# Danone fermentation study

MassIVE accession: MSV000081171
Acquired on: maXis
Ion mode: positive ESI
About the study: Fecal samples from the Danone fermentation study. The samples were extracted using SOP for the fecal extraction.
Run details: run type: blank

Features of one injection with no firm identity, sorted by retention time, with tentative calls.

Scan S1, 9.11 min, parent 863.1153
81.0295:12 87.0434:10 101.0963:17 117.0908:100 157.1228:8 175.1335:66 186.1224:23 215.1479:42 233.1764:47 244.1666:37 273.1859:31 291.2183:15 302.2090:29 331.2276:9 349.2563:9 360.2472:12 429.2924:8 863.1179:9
Low-mass fragments fit 157.1228 C9H17O2+, 101.0963 C6H13O+, 87.0434 C4H7O2+.

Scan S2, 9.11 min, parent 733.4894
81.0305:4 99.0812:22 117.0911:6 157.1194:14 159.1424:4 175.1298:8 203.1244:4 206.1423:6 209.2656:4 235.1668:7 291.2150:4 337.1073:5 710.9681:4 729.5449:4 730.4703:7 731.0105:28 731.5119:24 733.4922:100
Best ion formula, uncertain: C42H69O10+.

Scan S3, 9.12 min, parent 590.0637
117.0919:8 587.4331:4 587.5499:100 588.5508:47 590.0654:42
Likely inorganic or metal-containing ion. A better scan would help confirm this.
